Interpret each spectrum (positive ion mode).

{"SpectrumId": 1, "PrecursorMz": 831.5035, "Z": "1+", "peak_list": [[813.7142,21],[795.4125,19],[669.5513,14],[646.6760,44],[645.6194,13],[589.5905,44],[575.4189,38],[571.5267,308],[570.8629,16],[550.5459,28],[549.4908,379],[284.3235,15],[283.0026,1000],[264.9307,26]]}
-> A weak lead: PI 32:1, C41H77O13P, [M+Na]+. (p = 0.56). tR 14.8 min.
Peak formulas, by exact mass: 549.4908: C35H65O4+

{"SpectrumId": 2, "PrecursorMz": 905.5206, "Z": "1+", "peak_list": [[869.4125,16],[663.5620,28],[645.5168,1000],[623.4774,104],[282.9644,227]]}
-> [M+Na]+ of PI 38:6, C47H79O13P. A better scan would help confirm this. (p = 0.91). tR 14.7 min.

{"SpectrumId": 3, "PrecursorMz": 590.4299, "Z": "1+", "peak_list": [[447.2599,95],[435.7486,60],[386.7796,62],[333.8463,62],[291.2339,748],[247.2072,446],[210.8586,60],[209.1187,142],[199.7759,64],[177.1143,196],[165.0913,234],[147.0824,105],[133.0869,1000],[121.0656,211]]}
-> Tentatively CCCCCCCCCc1ccc(OCCOCCOCCOCCOCCOCCOCCOCCO)cc1 or a related isomer (C31H56O9, [M+NH4]+). (p = 0.52). tR 14.2 min.
Peak formulas, by exact mass: 121.0656: C8H9O+; 165.0913: C10H13O2+; 209.1187: C12H17O3+; 247.2072: C17H27O+; 291.2339: C19H31O2+; 447.2599: C22H39O9+
Structure candidates for C31H56O9 [M+NH4]+, most likely first: CCCCCCCCCc1ccc(OCCOCCOCCOCCOCCOCCOCCOCCO)cc1 (0.33); CCC(C)CCC(CC)c1ccc(OCCOCCOCCOCCOCCOCCOCCOCCO)cc1 (0.04); CCCCCCC(C)(C)c1ccc(OCCOCCOCCOCCOCCOCCOCCOCCO)cc1 (0.04); CCCCC(CCCC)c1ccc(OCCOCCOCCOCCOCCOCCOCCOCCO)cc1 (0.03); none of these (0.56)

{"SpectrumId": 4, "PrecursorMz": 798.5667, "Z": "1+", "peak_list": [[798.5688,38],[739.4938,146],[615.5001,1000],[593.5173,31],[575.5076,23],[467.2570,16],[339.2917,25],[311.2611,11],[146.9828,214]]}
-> Ion C42H82NNaO9P+, likely [M+Na]+ of C42H82NO9P; structure open. (p = 0.76). tR 14.4 min.
Peak formulas, by exact mass: 146.9828: C2H5NaO4P+; 739.4938: C39H73NaO9P+; 798.5688: C42H82NNaO9P+ (precursor)

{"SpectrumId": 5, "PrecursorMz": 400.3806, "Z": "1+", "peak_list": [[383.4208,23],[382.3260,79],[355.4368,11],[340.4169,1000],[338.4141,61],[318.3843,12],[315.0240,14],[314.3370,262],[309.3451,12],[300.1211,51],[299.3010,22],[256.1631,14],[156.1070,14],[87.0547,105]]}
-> Best ion formula, uncertain: C24H50NO3+. Some main peaks are unassigned, so the spectrum may be mixed. tR 14.7 min.

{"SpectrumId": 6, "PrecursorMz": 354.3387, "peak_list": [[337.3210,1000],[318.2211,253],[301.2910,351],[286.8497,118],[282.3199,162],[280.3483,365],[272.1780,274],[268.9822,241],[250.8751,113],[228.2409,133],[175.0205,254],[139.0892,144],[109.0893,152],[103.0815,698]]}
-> Best ion formula, uncertain: C22H44NO2+. A better scan would help confirm this. Some main peaks are unassigned, so the spectrum may be mixed. tR 14.3 min.

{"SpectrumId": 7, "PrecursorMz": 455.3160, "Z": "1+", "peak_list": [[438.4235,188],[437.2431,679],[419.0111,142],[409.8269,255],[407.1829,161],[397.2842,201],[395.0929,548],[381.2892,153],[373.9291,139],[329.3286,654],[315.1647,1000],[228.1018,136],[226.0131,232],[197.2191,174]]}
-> Best ion formula, uncertain: C27H44NaO4+. Another ion of the same compound would help confirm this. Some main peaks are unassigned, so the spectrum may be mixed. tR 14.6 min.

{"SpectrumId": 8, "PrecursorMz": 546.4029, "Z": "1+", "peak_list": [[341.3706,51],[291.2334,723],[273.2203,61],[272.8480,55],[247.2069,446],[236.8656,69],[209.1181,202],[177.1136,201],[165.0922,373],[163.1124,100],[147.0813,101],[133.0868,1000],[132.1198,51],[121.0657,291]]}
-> Tentatively CCCCCCCCCc1ccc(OCCOCCOCCOCCOCCOCCOCCO)cc1 or a related isomer (C29H52O8, [M+NH4]+). (p = 0.51). tR 14.3 min.
Peak formulas, by exact mass: 121.0657: C8H9O+; 147.0813: C10H11O+; 163.1124: C11H15O+; 165.0922: C10H13O2+; 209.1181: C12H17O3+; 247.2069: C17H27O+; 291.2334: C19H31O2+
Structure candidates for C29H52O8 [M+NH4]+, most likely first: CCCCCCCCCc1ccc(OCCOCCOCCOCCOCCOCCOCCO)cc1 (0.21); CCCCCCC(C)(C)c1ccc(OCCOCCOCCOCCOCCOCCOCCO)cc1 (0.17); none of these (0.62)

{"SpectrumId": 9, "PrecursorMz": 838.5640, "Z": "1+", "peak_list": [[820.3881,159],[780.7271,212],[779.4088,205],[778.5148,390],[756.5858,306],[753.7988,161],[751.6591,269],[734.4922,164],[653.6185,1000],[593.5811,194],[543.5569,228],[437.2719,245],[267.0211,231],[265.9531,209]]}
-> Best ion formula, uncertain: C46H81NO10P+. A better scan would help confirm this. tR 14.2 min.

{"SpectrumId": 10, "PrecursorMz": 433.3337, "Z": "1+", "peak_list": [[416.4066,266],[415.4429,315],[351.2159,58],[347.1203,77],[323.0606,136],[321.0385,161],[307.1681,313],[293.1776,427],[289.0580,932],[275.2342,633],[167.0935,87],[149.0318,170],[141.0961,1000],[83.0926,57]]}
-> Best ion formula, uncertain: C27H45O4+. A better scan would help confirm this. Some main peaks are unassigned, so the spectrum may be mixed. tR 14.5 min.

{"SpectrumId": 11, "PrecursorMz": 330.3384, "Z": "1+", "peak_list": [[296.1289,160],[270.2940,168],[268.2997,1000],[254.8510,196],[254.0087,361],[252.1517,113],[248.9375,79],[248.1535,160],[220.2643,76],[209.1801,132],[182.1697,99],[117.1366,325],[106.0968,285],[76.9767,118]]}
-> Best ion formula, uncertain: C20H44NO2+. Some main peaks are unassigned, so the spectrum may be mixed. tR 14.8 min.

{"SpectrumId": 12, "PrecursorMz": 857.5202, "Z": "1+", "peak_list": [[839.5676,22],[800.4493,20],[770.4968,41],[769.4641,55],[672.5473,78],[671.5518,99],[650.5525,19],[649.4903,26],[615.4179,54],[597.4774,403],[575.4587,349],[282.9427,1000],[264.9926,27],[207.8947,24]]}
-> Best ion formula, uncertain: C43H79NaO13P+. A better scan would help confirm this. Some main peaks are unassigned, so the spectrum may be mixed. tR 15.0 min.

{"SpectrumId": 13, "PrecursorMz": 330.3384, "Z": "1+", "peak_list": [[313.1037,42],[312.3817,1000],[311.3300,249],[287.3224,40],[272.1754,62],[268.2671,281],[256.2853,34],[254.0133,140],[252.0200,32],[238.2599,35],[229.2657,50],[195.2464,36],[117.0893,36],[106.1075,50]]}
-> Best ion formula, uncertain: C20H44NO2+. Some main peaks are unassigned, so the spectrum may be mixed. tR 15.1 min.

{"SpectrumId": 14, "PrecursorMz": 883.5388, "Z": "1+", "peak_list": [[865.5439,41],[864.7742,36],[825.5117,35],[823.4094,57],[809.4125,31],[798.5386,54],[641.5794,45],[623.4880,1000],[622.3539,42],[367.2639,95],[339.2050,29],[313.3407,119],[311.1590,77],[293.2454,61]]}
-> Probably PI 38:6, C47H79O13P, as [M+H]+. A better scan would help confirm this. (p = 0.90). tR 14.8 min.
Peak formulas, by exact mass: 367.2639: C18H40O5P+; 623.4880: C44H63O2+

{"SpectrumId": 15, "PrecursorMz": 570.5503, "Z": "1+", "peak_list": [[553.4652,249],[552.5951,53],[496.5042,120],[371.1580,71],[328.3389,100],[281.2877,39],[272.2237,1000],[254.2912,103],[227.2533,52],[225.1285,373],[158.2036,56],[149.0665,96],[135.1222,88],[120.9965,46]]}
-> Ranked ion formulas (unconfirmed): C35H72NO4+ (score 0.16, explains 26%). tR 14.2 min.

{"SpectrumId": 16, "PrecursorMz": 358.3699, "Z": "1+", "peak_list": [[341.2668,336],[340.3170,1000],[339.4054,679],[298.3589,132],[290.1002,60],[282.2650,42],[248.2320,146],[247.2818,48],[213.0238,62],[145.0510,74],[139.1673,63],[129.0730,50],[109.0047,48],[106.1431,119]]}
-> Best ion formula, uncertain: C22H48NO2+. tR 14.5 min.

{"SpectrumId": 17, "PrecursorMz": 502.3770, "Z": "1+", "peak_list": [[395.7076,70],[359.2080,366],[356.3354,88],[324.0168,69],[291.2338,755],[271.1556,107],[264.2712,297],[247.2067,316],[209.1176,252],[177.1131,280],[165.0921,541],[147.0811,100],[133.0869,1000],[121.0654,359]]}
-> Tentatively CCCCCCCCCc1ccc(OCCOCCOCCOCCOCCOCCO)cc1 or a related isomer (C27H48O7, [M+NH4]+). (p = 0.51). tR 14.2 min.
Peak formulas, by exact mass: 121.0654: C8H9O+; 147.0811: C10H11O+; 165.0921: C10H13O2+; 209.1176: C12H17O3+; 247.2067: C17H27O+; 271.1556: C14H23O5+; 359.2080: C18H31O7+
Structure candidates for C27H48O7 [M+NH4]+, most likely first: CCCCCCCCCc1ccc(OCCOCCOCCOCCOCCOCCO)cc1 (0.37); CCCCCCC(C)(C)c1ccc(OCCOCCOCCOCCOCCOCCO)cc1 (0.29); CCC(C)CCC(CC)c1ccc(OCCOCCOCCOCCOCCOCCO)cc1 (0.04); none of these (0.30)

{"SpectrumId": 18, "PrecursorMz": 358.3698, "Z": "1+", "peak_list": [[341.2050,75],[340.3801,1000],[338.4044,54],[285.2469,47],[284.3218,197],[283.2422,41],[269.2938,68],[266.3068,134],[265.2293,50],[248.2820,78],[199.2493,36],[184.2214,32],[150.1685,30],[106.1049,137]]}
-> Best ion formula, uncertain: C22H48NO2+. tR 15.1 min.

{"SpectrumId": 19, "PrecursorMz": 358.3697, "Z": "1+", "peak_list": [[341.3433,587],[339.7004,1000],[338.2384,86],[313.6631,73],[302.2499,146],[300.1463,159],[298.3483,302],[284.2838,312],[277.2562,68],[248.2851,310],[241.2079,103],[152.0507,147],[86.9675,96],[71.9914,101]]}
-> Ion formula C22H48NO2+; adduct and structure open. Some main peaks are unassigned, so the spectrum may be mixed. tR 14.8 min.

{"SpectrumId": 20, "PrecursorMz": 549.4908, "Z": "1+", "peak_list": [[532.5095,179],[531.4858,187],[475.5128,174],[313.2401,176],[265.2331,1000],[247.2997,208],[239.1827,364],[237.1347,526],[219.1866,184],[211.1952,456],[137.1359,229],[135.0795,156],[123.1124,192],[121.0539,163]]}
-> Best ion formula, uncertain: C35H65O4+. Some main peaks are unassigned, so the spectrum may be mixed. tR 14.7 min.

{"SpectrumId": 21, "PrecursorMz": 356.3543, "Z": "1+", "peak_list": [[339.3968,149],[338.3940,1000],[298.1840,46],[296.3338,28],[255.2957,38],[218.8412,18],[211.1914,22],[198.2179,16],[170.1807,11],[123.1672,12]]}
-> Ion formula C22H46NO2+; adduct and structure open. Some main peaks are unassigned, so the spectrum may be mixed. tR 15.0 min.

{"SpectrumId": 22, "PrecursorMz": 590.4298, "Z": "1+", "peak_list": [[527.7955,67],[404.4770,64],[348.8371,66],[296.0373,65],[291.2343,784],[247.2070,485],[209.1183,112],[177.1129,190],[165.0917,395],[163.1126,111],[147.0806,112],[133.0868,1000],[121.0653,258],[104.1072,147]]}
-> Tentatively CCCCCCCCCc1ccc(OCCOCCOCCOCCOCCOCCOCCOCCO)cc1 or a related isomer (C31H56O9, [M+NH4]+). (p = 0.52). tR 14.6 min.
Peak formulas, by exact mass: 121.0653: C8H9O+; 147.0806: C10H11O+; 163.1126: C11H15O+; 165.0917: C10H13O2+; 209.1183: C12H17O3+; 247.2070: C17H27O+; 291.2343: C19H31O2+
Structure candidates for C31H56O9 [M+NH4]+, most likely first: CCCCCCCCCc1ccc(OCCOCCOCCOCCOCCOCCOCCOCCO)cc1 (0.33); CCC(C)CCC(CC)c1ccc(OCCOCCOCCOCCOCCOCCOCCOCCO)cc1 (0.04); CCCCCCC(C)(C)c1ccc(OCCOCCOCCOCCOCCOCCOCCOCCO)cc1 (0.04); CCCCC(CCCC)c1ccc(OCCOCCOCCOCCOCCOCCOCCOCCO)cc1 (0.03); none of these (0.56)

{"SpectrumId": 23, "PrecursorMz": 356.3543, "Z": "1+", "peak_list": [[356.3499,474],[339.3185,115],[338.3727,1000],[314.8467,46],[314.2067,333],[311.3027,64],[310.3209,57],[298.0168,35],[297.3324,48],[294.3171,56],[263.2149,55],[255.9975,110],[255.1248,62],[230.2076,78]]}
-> Best ion formula, uncertain: C22H46NO2+. Some main peaks are unassigned, so the spectrum may be mixed. tR 14.7 min.

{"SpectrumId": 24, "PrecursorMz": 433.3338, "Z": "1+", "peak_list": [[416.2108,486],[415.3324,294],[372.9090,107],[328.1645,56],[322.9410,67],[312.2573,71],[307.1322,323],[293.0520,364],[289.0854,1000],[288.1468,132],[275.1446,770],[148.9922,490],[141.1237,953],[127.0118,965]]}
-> Best ion formula, uncertain: C27H45O4+. A better scan would help confirm this. Some main peaks are unassigned, so the spectrum may be mixed. tR 14.8 min.

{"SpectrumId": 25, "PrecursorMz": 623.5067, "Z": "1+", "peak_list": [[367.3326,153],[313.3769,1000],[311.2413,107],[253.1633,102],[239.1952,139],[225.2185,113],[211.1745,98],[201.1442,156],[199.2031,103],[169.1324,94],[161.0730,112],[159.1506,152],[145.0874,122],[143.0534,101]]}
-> Ion formula C41H67O4+; adduct and structure open. A better scan would help confirm this. Some main peaks are unassigned, so the spectrum may be mixed. tR 14.8 min.

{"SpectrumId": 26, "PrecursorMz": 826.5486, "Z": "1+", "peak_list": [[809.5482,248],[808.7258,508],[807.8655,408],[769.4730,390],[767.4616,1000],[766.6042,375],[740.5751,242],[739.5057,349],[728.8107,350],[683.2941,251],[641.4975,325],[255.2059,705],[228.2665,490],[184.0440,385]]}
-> Best ion formula, uncertain: C41H81NO13P+. Another ion of the same compound would help confirm this. tR 14.9 min.

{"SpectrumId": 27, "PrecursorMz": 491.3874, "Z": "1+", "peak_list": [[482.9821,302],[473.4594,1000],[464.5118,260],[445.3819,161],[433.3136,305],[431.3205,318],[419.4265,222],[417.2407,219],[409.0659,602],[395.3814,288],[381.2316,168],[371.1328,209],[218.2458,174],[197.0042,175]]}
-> Best ion formula, uncertain: C29H51N2O4+. A better scan would help confirm this. Some main peaks are unassigned, so the spectrum may be mixed. tR 14.6 min.

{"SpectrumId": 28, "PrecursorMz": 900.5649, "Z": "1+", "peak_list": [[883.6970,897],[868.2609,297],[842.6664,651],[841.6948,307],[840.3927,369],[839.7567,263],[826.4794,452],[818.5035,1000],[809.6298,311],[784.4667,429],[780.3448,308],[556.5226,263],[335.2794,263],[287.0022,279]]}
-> Best ion formula, uncertain: C47H83NO13P+. A better scan would help confirm this. tR 14.7 min.

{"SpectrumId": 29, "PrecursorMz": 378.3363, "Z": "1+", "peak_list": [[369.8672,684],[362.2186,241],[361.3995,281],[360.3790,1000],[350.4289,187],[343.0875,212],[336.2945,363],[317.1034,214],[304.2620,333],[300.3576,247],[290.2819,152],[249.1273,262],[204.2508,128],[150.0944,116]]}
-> Best ion formula, uncertain: C22H45NNaO2+. Another ion of the same compound would help confirm this. Some main peaks are unassigned, so the spectrum may be mixed. tR 14.7 min.

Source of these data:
Organism: Homo sapiens
Mass spectrometer: LTQ Orbitrap Velos
Study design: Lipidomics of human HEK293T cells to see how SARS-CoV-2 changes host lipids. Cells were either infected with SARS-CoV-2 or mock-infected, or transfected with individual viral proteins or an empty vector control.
Material: cells
Time: 48 h
Strain: HEK293T
Treatment: viral protein NSP10 plasmid
Project: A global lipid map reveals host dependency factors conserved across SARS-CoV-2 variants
